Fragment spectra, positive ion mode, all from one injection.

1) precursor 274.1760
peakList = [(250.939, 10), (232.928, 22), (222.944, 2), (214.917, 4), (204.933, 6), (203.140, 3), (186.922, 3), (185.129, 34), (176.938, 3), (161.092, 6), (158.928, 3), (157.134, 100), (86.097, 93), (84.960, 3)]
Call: C12H24N3O4+; most likely C12H23N3O4 as [M+H]+. No structure assigned. Likely class: Polypeptides. tR 1.7 min.
Ranked candidates for C12H23N3O4 [M+H]+: Leu-Ala-Ala, CC(C)CC(N)C(=O)NC(C)C(=O)NC(C)C(=O)O 27% | Ile-Ala-Ala, CCC(C)C(N)C(=O)NC(C)C(=O)NC(C)C(=O)O 11% | Ala-Ile-Ala, CCC(C)C(NC(=O)C(C)N)C(=O)NC(C)C(=O)O 6% | Ala-Leu-Ala, CC(C)CC(NC(=O)C(C)N)C(=O)NC(C)C(=O)O 4% | none of these 52%
Peak formulas, by exact mass: 86.097: C5H12N+ | 157.134: C8H17N2O+ | 161.092: C6H13N2O3+ | 185.129: C9H17N2O2+ (loss of C3H7NO2)

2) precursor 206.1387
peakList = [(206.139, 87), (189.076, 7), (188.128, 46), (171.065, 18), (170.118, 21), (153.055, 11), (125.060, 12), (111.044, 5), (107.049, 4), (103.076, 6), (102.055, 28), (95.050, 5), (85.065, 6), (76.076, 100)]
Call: [M+H]+ of C9H19NO4, probably Dexpanthenol, CC(C)(CO)C(O)C(=O)NCCCO. Likely class: Fatty Acyls. tR 1.6 min.
Ranked candidates for C9H19NO4 [M+H]+: Dexpanthenol, CC(C)(CO)C(O)C(=O)NCCCO 82% | none of these 18%
Peak formulas, by exact mass: 76.076: C3H10NO+ | 85.065: C5H9O+ | 95.050: C6H7O+ | 102.055: C4H8NO2+ (*C(=O)NCCCO) | 103.076: C5H11O2+ (*C(O)C(C)(C)CO) | 107.049: C7H7O+ (loss of C2H13NO3) | 111.044: C6H7O2+ (loss of C3H13NO2) | 125.060: C7H9O2+ (loss of C2H11NO2) | 170.118: C9H16NO2+ (loss of 2 H2O) | 188.128: C9H18NO3+ (loss of H2O) | 206.139: precursor

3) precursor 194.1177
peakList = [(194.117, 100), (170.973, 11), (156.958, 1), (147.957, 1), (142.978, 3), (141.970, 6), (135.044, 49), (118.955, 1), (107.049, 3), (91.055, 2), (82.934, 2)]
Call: Ion formula probably C11H16NO2+. The call may need more than this one scan. tR 1.6 min.
Peak formulas, by exact mass: 91.055: C7H7+ | 107.049: C7H7O+ (loss of C4H9NO) | 135.044: C8H7O2+ (loss of C3H9N) | 194.117: precursor

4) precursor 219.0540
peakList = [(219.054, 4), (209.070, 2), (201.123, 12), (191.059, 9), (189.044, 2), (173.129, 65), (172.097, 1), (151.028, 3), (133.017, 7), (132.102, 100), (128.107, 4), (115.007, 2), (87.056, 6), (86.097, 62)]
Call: Fragments with one fitting formula: 87.056 C3H7N2O+, 86.097 C5H12N+. Often a marker: 86.097 (leucine or isoleucine immonium); isomers are possible. No formula scored well. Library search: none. tR 1.6 min.

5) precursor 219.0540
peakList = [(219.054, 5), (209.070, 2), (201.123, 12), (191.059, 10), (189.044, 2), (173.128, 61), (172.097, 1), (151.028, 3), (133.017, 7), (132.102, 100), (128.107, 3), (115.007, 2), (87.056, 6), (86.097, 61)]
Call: Probably not a sample metabolite as such: calcium adduct ion, CaC7H15O5+. This scan alone may not settle the call. tR 1.7 min.

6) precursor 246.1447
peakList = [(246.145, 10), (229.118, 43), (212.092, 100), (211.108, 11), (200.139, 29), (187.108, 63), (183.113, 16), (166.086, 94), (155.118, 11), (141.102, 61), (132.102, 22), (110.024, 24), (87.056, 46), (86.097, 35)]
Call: C10H20N3O4+; most likely C10H19N3O4 as [M+H]+. No structure assigned. Likely class: Carboxylic acids and derivatives. tR 1.7 min.
Ranked candidates for C10H19N3O4 [M+H]+: Asparaginyl-Isoleucine, CCC(C)C(NC(=O)C(N)CC(N)=O)C(=O)O 18% | Asn-Leu, CC(C)CC(NC(=O)C(N)CC(N)=O)C(=O)O 4% | none of these 78%
Peak formulas, by exact mass: 86.097: C5H12N+ | 87.056: C3H7N2O+ | 110.024: C5H4NO2+ | 132.102: C6H14NO2+ | 141.102: C7H13N2O+ | 155.118: C8H15N2O+ (loss of C2H5NO3) | 166.086: C9H12NO2+ (loss of CH8N2O2) | 183.113: C9H15N2O2+ (loss of CH5NO2) | 187.108: C8H15N2O3+ (loss of C2H5NO) | 200.139: C9H18N3O2+ (loss of CH2O2) | 211.108: C10H15N2O3+ (loss of H2O + NH3) | 229.118: C10H17N2O4+ (loss of NH3) | 246.145: precursor

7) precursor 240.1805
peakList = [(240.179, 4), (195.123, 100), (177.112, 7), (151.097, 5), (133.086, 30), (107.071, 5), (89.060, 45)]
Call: [M+NH4]+ of C10H22O5, probably 3,6,9,12-Tetraoxatetradecan-1-ol, CCOCCOCCOCCOCCO. Likely class: Organooxygen compounds. tR 1.6 min.
Ranked candidates for C10H22O5 [M+NH4]+: 3,6,9,12-Tetraoxatetradecan-1-ol, CCOCCOCCOCCOCCO 73% | none of these 27%
Peak formulas, by exact mass: 89.060: C4H9O2+ | 107.071: C4H11O3+ (*OCCOCCO) | 151.097: C6H15O4+ (*OCCOCCOCCO) | 177.112: C8H17O4+ (loss of C2H9NO) | 195.123: C8H19O5+ (loss of C2H7N) | 240.179: precursor

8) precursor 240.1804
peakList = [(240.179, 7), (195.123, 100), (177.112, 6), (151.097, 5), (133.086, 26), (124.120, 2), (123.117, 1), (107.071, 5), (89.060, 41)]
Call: [M+NH4]+ of C10H22O5, probably 3,6,9,12-Tetraoxatetradecan-1-ol, CCOCCOCCOCCOCCO. Likely class: Organooxygen compounds. tR 1.6 min.
Ranked candidates for C10H22O5 [M+NH4]+: 3,6,9,12-Tetraoxatetradecan-1-ol, CCOCCOCCOCCOCCO 73% | none of these 27%
Peak formulas, by exact mass: 89.060: C4H9O2+ | 107.071: C4H11O3+ (*OCCOCCO) | 151.097: C6H15O4+ (*OCCOCCOCCO) | 177.112: C8H17O4+ (loss of C2H9NO) | 195.123: C8H19O5+ (loss of C2H7N) | 240.179: precursor

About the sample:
Organism or sample type: Pseudo-nitzschia australis
Acquired on: Q Exactive
Preparation in this study: Cells extracted with 20% MeOH; supernatants enriched and desalted by PPL solid phase extraction. Q Exactive, top5 DDA MS/MS, positive mode.
Run details: extract: 20% methanol; material: cell extract; method: Q Exactive, positive mode, top5 DDA
Data set: Pseudonitzschia Cell Extracts 191228
MassIVE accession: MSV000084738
